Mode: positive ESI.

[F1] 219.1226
moderate [5-25%]: [73.0286 [C3H5O2+]]
major [25-100%]: [87.0441 [C4H7O2+]]
ID: Ion C10H19O5+, likely [M+H]+ of C10H18O5; structure open. Retention time: 7 s.

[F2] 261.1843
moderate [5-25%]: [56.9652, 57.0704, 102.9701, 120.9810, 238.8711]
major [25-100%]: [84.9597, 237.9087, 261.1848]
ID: Tentative composition C17H25O2+. This spectrum alone may not be enough to confirm it. Retention time: 9 s.

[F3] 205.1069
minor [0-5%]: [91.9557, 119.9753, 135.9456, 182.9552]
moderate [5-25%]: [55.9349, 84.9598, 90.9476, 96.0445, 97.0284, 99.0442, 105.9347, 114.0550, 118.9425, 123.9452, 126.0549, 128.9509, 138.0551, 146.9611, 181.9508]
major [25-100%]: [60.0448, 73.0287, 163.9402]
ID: Tentative composition C9H17O5+. This ion alone may not settle the call. Some main peaks are unassigned, so the spectrum may be mixed. Retention time: 9 s.

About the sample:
Instrument: Q Exactive
Run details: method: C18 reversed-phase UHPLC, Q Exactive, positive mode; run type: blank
Study: EMP 500 Metabolomics
Tags: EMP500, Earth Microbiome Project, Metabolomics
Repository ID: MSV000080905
